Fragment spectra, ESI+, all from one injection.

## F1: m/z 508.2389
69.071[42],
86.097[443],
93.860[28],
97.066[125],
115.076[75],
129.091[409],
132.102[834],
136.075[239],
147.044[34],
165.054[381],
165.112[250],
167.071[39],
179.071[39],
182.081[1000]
Tentative formulas, best first: C22H38NO12+, score 0.90. Under C22H38NO12+: fragment formulas: 182.081 C9H12NO3+, 165.112 C7H17O4+, 165.054 C9H9O3+, 129.091 C7H13O2+, 115.076 C6H11O2+, 97.066 C6H9O+, 69.071 C5H9+. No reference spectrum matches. RT 2.3 min.

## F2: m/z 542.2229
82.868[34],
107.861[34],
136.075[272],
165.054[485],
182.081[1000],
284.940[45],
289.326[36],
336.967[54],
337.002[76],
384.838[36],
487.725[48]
Best ion formula, uncertain: C25H36NO12+. This scan alone may not settle the call. (p = 0.72). RT 2.3 min.
Assigned peaks: 182.081 C9H12NO3+; 165.054 C9H9O3+

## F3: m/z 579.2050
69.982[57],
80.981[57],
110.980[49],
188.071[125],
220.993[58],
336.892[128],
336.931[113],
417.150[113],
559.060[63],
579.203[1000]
Best ion formula, uncertain: C26H36NaO13+. This scan alone may not settle the call. RT 3.3 min.

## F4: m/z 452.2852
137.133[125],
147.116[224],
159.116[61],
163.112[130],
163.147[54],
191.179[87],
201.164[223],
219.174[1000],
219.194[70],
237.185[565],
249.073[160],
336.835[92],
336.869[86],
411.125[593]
Ion C21H42NO9+, likely [M+NH4]+ of C21H38O9; structure open. (p = 0.89). RT 3.3 min.
Assigned peaks: 237.185 C15H25O2+; 219.174 C15H23O+; 201.164 C15H21+; 191.179 C14H23+; 163.147 C12H19+; 163.112 C11H15O+; 159.116 C12H15+; 147.116 C11H15+; 137.133 C10H17+
Ranked candidates for C21H38O9 [M+NH4]+: CC(C)(O)C1CCC2(C)C(OC3OC(CO)C(O)C(O)C3O)CC(O)C(C)(O)C2C1 (0.16); CC(C)(O)C1CCC2(C)C(O)CCC(C)(O)C2C1OC1OC(CO)C(O)C(O)C1O (0.08); something else (0.76)

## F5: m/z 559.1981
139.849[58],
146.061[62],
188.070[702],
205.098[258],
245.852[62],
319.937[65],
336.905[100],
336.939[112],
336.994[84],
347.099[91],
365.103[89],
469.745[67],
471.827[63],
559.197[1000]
Best ion formula, uncertain: C23H36NaO14+. This ion alone may not settle the call. RT 3.3 min.

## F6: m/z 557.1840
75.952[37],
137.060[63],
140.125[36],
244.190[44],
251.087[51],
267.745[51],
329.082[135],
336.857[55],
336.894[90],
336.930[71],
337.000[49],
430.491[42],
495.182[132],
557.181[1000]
Best ion formula, uncertain: C23H34NaO14+. RT 3.3 min.

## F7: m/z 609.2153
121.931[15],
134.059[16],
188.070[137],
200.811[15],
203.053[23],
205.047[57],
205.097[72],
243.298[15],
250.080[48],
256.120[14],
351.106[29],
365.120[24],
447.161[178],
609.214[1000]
Best ion formula, uncertain: C27H38NaO14+. This ion alone may not settle the call. (p = 0.70). RT 3.3 min.
Assigned peaks: 609.214 C27H38NaO14+ (precursor); 447.161 C21H28NaO9+; 365.120 C16H22NaO8+; 250.080 C11H15NaO5+•; 205.047 C9H10NaO4+; 203.053 C6H12NaO6+

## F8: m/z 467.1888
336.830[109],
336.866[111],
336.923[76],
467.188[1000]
Composition C21H32NaO10+; not identified further. This scan alone may not settle the call. RT 3.4 min.

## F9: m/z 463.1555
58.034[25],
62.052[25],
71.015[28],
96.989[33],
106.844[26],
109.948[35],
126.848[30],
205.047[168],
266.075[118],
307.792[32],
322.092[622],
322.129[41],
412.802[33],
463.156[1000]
Composition C21H28NaO10+; not identified further. This scan alone may not settle the call. RT 3.6 min.

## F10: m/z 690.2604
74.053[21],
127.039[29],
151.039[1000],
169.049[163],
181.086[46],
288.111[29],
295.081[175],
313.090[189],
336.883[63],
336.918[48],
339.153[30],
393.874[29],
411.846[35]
Ion C30H44NO17+, likely [M+NH4]+ of C30H40O17; structure open. (p = 0.82). RT 3.6 min.
Assigned peaks: 313.090 C14H17O8+; 295.081 C14H15O7+; 181.086 C10H13O3+; 169.049 C8H9O4+; 151.039 C8H7O3+
Ranked candidates for C30H40O17 [M+NH4]+: CC=C1C(OC2OC(CO)C(O)C(O)C2O)OC=C(C(=O)OC)C1C(=O)OCC1OC(OCCc2ccc(O)cc2)C(O)C(O)C1O (0.10); something else (0.90)

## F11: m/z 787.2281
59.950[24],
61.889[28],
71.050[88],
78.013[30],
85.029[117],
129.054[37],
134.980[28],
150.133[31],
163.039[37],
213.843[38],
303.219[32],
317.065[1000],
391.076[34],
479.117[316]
[M+H]+ of C34H42O21; a weak lead is COc1cc(-c2oc3cc(OC4OC(COC5OC(C)C(O)C(O)C5O)C(O)C(O)C4O)cc(O)c3c(=O)c2OC2OC(CO)C(O)C(O)C2O)ccc1O or something close to it. Likely class: Flavonoids. (p = 0.53). RT 3.7 min.
Assigned peaks: 479.117 C22H23O12+; 317.065 C16H13O7+; 85.029 C4H5O2+; 71.050 C4H7O+
Ranked candidates for C34H42O21 [M+H]+: COc1cc(-c2oc3cc(OC4OC(CO)C(O)C(O)C4O)cc(O)c3c(=O)c2OC2OC(COC3OC(C)C(O)C(O)C3O)C(O)C(O)C2O)ccc1O (0.12); COc1cc(-c2oc3cc(OC4OC(CO)C(O)C(O)C4O)cc(O)c3c(=O)c2OC2OC(CO)C(O)C(O)C2OC2OC(C)C(O)C(O)C2O)ccc1O (0.06); COc1cc(-c2oc3cc(OC4OC(COC5OC(C)C(O)C(O)C5O)C(O)C(O)C4O)cc(O)c3c(=O)c2OC2OC(CO)C(O)C(O)C2O)ccc1O (0.05); COc1ccc(-c2oc3cc(OC4OC(CO)C(O)C(O)C4O)cc(O)c3c(=O)c2OC2OC(COC3OC(C)C(O)C(O)C3O)C(O)C(O)C2O)cc1O (0.05); something else (0.72)

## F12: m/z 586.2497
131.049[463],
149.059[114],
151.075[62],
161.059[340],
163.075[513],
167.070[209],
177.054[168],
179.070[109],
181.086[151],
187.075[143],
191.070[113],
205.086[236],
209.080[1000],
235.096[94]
[M+NH4]+ of C27H36O13; a weak lead is COc1cc(C=CCO)ccc1OC(CO)C(OC1OC(CO)C(O)C(O)C1O)c1cc(OC)c(O)c(OC)c1 or something close to it. (p = 0.52). RT 3.8 min.
Assigned peaks: 235.096 C13H15O4+; 209.080 C11H13O4+; 205.086 C12H13O3+; 191.070 C11H11O3+; 187.075 C12H11O2+; 181.086 C10H13O3+; 179.070 C10H11O3+; 177.054 C10H9O3+; 167.070 C9H11O3+; 163.075 C10H11O2+; 161.059 C10H9O2+; 151.075 C9H11O2+; 149.059 C9H9O2+; 131.049 C9H7O+
Ranked candidates for C27H36O13 [M+NH4]+: COc1cc(C=CCO)ccc1OC(CO)C(OC1OC(CO)C(O)C(O)C1O)c1cc(OC)c(O)c(OC)c1 (0.15); COc1cc(C=CCO)ccc1OC(CO)C(O)c1cc(OC)c(OC2OC(CO)C(O)C(O)C2O)c(OC)c1 (0.07); Guaiacylglycerol beta-sinapyl ether 7-O-glucoside, COc1cc(C(OC2OC(CO)C(O)C(O)C2O)C(CO)Oc2c(OC)cc(C=CCO)cc2OC)ccc1O (0.04); Citrusin B, COc1cc(C(O)C(CO)Oc2c(OC)cc(C=CCO)cc2OC)ccc1OC1OC(CO)C(O)C(O)C1O (0.03); something else (0.71)

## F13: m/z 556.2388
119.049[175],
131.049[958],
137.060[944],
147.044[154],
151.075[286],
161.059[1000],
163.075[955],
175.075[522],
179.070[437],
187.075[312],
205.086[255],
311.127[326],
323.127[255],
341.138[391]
[M+NH4]+ of C26H34O12; a weak lead is COc1cc(C(OC2OC(CO)C(O)C(O)C2O)C(CO)Oc2ccc(C=CCO)cc2OC)ccc1O or something close to it. (p = 0.53). RT 3.9 min.
Assigned peaks: 205.086 C12H13O3+; 187.075 C12H11O2+; 179.070 C10H11O3+; 175.075 C11H11O2+; 163.075 C10H11O2+; 161.059 C10H9O2+; 151.075 C9H11O2+; 147.044 C9H7O2+; 137.060 C8H9O2+; 131.049 C9H7O+; 119.049 C8H7O+
Ranked candidates for C26H34O12 [M+NH4]+: Citrusin A, COc1cc(C=CCO)ccc1OC(CO)C(O)c1ccc(OC2OC(CO)C(O)C(O)C2O)c(OC)c1 (0.30); COc1ccc(C(OC2OC(CO)C(O)C(O)C2O)C(CO)Oc2ccc(C=CCO)cc2OC)cc1O (0.13); COc1cc(C(OC2OC(CO)C(O)C(O)C2O)C(CO)Oc2ccc(C=CCO)cc2OC)ccc1O (0.11); COc1cc(C(O)C(CO)Oc2ccc(C=CCOC3OC(CO)C(O)C(O)C3O)cc2OC)ccc1O (0.07); COc1cc(C(O)C(COC2OC(CO)C(O)C(O)C2O)Oc2ccc(C=CCO)cc2OC)ccc1O (0.07); something else (0.32)

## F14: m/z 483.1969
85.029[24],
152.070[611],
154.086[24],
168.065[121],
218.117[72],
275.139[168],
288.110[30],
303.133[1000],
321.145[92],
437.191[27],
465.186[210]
Best ion formula, uncertain: C22H31N2O10+. This scan alone may not settle the call. (p = 0.68). RT 3.9 min.
Assigned peaks: 465.186 C22H29N2O9+ (H2O lost); 321.145 C16H21N2O5+; 303.133 C16H19N2O4+; 275.139 C15H19N2O3+; 218.117 C13H16NO2+; 168.065 C8H10NO3+; 152.070 C8H10NO2+

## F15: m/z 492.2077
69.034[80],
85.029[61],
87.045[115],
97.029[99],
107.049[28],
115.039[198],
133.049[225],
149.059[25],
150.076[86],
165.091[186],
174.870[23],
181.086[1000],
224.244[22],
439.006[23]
[M+NH4]+ of C21H30O12; a weak lead is C=CCc1cc(OC)c(O)c(OC2OC(COC3OCC(O)(CO)C3O)C(O)C(O)C2O)c1 or something close to it. Likely class: Organooxygen compounds. (p = 0.52). RT 4.0 min.
Assigned peaks: 181.086 C10H13O3+; 165.091 C10H13O2+; 150.076 C5H12NO4+; 133.049 C5H9O4+; 115.039 C5H7O3+; 97.029 C5H5O2+; 87.045 C4H7O2+; 85.029 C4H5O2+; 69.034 C4H5O+

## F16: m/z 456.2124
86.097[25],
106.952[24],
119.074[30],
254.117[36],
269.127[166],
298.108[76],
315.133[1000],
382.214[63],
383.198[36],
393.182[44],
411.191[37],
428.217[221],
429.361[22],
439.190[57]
[M+H]+ of C24H29N3O6; a weak lead is Renieramide, CC(C)CC1NC(=O)C(N)Cc2ccc(O)c(c2)Oc2ccc(cc2)CC(C(=O)O)NC1=O or something close to it. Likely class: Carboxylic acids and derivatives. (p = 0.53). RT 4.0 min.
Assigned peaks: 428.217 C23H30N3O5+ (CO lost); 315.133 C17H19N2O4+; 298.108 C17H16NO4+; 269.127 C16H17N2O2+
Ranked candidates for C24H29N3O6 [M+H]+: Renieramide, CC(C)CC1NC(=O)C(N)Cc2ccc(O)c(c2)Oc2ccc(cc2)CC(C(=O)O)NC1=O (0.53); something else (0.47)

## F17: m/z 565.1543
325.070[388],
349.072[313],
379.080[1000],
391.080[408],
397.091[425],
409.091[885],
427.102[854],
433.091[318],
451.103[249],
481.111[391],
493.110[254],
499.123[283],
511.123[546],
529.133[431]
Composition C26H29O14+; not identified further. Likely class: Flavonoids. (p = 1.00). RT 4.0 min.
Assigned peaks: 529.133 C26H25O12+ (2 H2O lost); 511.123 C26H23O11+ (3 H2O lost); 499.123 C25H23O11+ (CH6O3 lost); 493.110 C26H21O10+ (H8O4 lost); 481.111 C25H21O10+ (CH8O4 lost); 451.103 C24H19O9+; 433.091 C24H17O8+; 427.102 C22H19O9+; 397.091 C21H17O8+; 325.070 C18H13O6+

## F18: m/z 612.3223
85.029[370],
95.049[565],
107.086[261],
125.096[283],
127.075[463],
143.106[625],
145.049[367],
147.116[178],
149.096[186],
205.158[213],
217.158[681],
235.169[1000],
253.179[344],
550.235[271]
Ion C27H50NO14+, likely [M+NH4]+ of C27H46O14; structure open. (p = 0.81). RT 4.1 min.
Assigned peaks: 253.179 C15H25O3+; 235.169 C15H23O2+; 217.158 C15H21O+; 205.158 C14H21O+; 149.096 C10H13O+; 147.116 C11H15+; 143.106 C8H15O2+; 127.075 C7H11O2+; 125.096 C8H13O+; 107.086 C8H11+; 95.049 C6H7O+; 85.029 C4H5O2+
Ranked candidates for C27H46O14 [M+NH4]+: C=C1CCC(O)C2(CO)CCC(C(C)(C)O)C(OC3OC(COC4OC(CO)C(O)C(O)C4O)C(O)C(O)C3O)C12 (0.15); OCC1OC(OC2C(OC3CC4CCC(O)CC4OC3C3CCC(O)CC3)OC(CO)C(O)C2O)C(O)C(O)C1O (0.05); OCC1OC(OC2CC3OC(C4CCC(O)CC4)CCC3C(OC3OC(CO)C(O)C(O)C3O)C2)C(O)C(O)C1O (0.03); something else (0.77)

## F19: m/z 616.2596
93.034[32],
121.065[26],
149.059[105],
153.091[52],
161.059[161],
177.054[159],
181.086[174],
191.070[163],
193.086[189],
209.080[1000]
[M+NH4]+ of C28H38O14; a weak lead is COc1cc(C=CCO)cc(OC)c1OC(CO)C(O)c1cc(OC)c(OC2OC(CO)C(O)C(O)C2O)c(OC)c1 or something close to it. Likely class: Lignan glycosides. (p = 0.52). RT 4.2 min.
Assigned peaks: 209.080 C11H13O4+; 193.086 C11H13O3+; 191.070 C11H11O3+; 181.086 C10H13O3+; 177.054 C10H9O3+; 161.059 C10H9O2+; 153.091 C9H13O2+; 149.059 C9H9O2+
Ranked candidates for C28H38O14 [M+NH4]+: COc1cc(C=CCO)cc(OC)c1OC(CO)C(O)c1cc(OC)c(OC2OC(CO)C(O)C(O)C2O)c(OC)c1 (0.11); COc1cc(C(O)C(COC2OC(CO)C(O)C(O)C2O)Oc2c(OC)cc(C=CCO)cc2OC)cc(OC)c1O (0.09); COc1cc(C(O)C(CO)Oc2c(OC)cc(C=CCOC3OC(CO)C(O)C(O)C3O)cc2OC)cc(OC)c1O (0.04); COc1cc(C(O)C(COC2C(O)OC(CO)C(O)C2O)Oc2c(OC)cc(C=CCO)cc2OC)cc(OC)c1O (0.03); something else (0.73)

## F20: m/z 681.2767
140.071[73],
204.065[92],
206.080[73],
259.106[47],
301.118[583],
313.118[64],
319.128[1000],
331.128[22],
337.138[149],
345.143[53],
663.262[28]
Low-mass fragments fit 140.071 C7H10NO2+. Tentative formulas, best first: C34H41N4O11+, score 0.19. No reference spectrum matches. RT 4.2 min.

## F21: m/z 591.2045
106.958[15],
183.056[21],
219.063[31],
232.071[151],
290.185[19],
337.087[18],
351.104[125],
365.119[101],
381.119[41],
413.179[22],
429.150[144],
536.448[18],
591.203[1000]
[M+Na]+ of C27H36O13; a weak lead is Citrusin B, COc1cc(C(O)C(CO)Oc2c(OC)cc(C=CCO)cc2OC)ccc1OC1OC(CO)C(O)C(O)C1O or something close to it. Likely class: Lignan glycosides. (p = 0.59). RT 4.2 min.
Assigned peaks: 591.203 C27H36NaO13+ (precursor); 429.150 C21H26NaO8+; 381.119 C18H21O9+; 365.119 C16H22NaO8+; 351.104 C15H20NaO8+; 232.071 C11H13NaO4+•; 219.063 C10H12NaO4+
Ranked candidates for C27H36O13 [M+Na]+: Citrusin B, COc1cc(C(O)C(CO)Oc2c(OC)cc(C=CCO)cc2OC)ccc1OC1OC(CO)C(O)C(O)C1O (0.59); something else (0.41)

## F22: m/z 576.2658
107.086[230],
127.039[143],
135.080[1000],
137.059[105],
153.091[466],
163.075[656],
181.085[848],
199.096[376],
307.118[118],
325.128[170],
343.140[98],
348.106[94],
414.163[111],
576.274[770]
Low-mass fragments fit 135.080 C9H11O+, 127.039 C6H7O3+, 107.086 C8H11+. Formula: undetermined. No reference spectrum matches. RT 4.2 min.

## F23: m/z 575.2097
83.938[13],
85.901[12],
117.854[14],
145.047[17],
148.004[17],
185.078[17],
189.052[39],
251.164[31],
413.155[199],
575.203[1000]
Tentative formulas, best first: C27H36NaO12+, score 0.48. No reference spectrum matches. RT 4.2 min.

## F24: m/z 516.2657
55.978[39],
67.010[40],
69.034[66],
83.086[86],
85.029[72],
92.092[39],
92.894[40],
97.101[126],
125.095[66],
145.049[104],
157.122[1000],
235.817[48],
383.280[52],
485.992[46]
Low-mass fragments fit 157.122 C9H17O2+, 97.101 C7H13+, 85.029 C4H5O2+, 83.086 C6H11+, 69.034 C4H5O+. Formula: undetermined. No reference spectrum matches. RT 4.2 min.

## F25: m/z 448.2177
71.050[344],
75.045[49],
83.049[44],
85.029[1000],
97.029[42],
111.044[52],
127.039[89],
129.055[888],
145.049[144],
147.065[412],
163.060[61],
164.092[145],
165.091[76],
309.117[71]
[M+NH4]+ of C20H30O10; a weak lead is CC1OC(OC2C(O)C(CO)OC(OCCc3ccccc3)C2O)C(O)C(O)C1O or something close to it. Likely class: Organooxygen compounds. (p = 0.52). RT 4.3 min.
Assigned peaks: 309.117 C12H21O9+; 165.091 C10H13O2+; 164.092 C6H14NO4+; 163.060 C6H11O5+; 147.065 C6H11O4+; 129.055 C6H9O3+; 127.039 C6H7O3+; 111.044 C6H7O2+; 97.029 C5H5O2+; 85.029 C4H5O2+; 83.049 C5H7O+; 75.045 C3H7O2+; 71.050 C4H7O+
Ranked candidates for C20H30O10 [M+NH4]+: 2-Phenylethyl D-rutinoside, CC1OC(OCC2OC(OCCc3ccccc3)C(O)C(O)C2O)C(O)C(O)C1O (0.30); CC1OC(OC2C(O)C(CO)OC(OCCc3ccccc3)C2O)C(O)C(O)C1O (0.05); CC1OC(OC2C(OCCc3ccccc3)OC(CO)C(O)C2O)C(O)C(O)C1O (0.04); something else (0.61)

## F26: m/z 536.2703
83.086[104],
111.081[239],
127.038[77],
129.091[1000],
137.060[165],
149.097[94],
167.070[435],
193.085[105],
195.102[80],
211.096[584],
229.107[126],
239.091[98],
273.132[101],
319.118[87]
Best ion formula, uncertain: C24H42NO12+. (p = 0.80). RT 4.3 min.
Assigned peaks: 273.132 C13H21O6+; 239.091 C12H15O5+; 229.107 C11H17O5+; 211.096 C11H15O4+; 195.102 C11H15O3+; 193.085 C11H13O3+; 167.070 C9H11O3+; 149.097 C10H13O+; 137.060 C8H9O2+; 129.091 C7H13O2+; 127.038 C6H7O3+; 111.081 C7H11O+; 83.086 C6H11+

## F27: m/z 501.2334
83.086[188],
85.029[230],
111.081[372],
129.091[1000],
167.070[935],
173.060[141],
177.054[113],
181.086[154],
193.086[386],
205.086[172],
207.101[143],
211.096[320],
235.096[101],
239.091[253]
Ion C25H33N4O7+, likely [M+H]+ of C25H32N4O7; structure open. This scan alone may not settle the call. (p = 0.80). RT 4.4 min.
Assigned peaks: 239.091 C12H15O5+; 235.096 C13H15O4+; 211.096 C11H15O4+; 207.101 C12H15O3+; 205.086 C12H13O3+; 193.086 C11H13O3+; 181.086 C10H13O3+; 177.054 C10H9O3+; 173.060 C11H9O2+; 167.070 C9H11O3+; 129.091 C7H13O2+; 111.081 C7H11O+; 85.029 C4H5O2+; 83.086 C6H11+
Ranked candidates for C25H32N4O7 [M+H]+: CC(O)C(N)C(=O)NC(Cc1ccccc1)C(=O)NC(Cc1ccccc1)C(=O)NC(CO)C(=O)O (in silico) (0.17); something else (0.83)

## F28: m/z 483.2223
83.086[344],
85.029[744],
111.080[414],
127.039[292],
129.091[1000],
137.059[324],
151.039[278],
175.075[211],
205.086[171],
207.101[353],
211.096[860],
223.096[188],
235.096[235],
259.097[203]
Best ion formula, uncertain: C24H35O10+. (p = 0.63). RT 4.4 min.
Assigned peaks: 259.097 C15H15O4+; 235.096 C13H15O4+; 223.096 C12H15O4+; 211.096 C11H15O4+; 207.101 C12H15O3+; 205.086 C12H13O3+; 175.075 C11H11O2+; 151.039 C8H7O3+; 137.059 C8H9O2+; 129.091 C7H13O2+; 127.039 C6H7O3+; 111.080 C7H11O+; 85.029 C4H5O2+; 83.086 C6H11+

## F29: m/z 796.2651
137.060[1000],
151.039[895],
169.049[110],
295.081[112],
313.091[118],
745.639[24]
Best ion formula, uncertain: C36H46NO19+. (p = 0.80). RT 4.4 min.
Assigned peaks: 313.091 C14H17O8+; 295.081 C14H15O7+; 169.049 C8H9O4+; 151.039 C8H7O3+; 137.060 C8H9O2+

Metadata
Sample origin: Pachypodium succulentum
Instrument: Orbitrap Fusion
Material: stem
Setting: botanical garden, adult live plants
Data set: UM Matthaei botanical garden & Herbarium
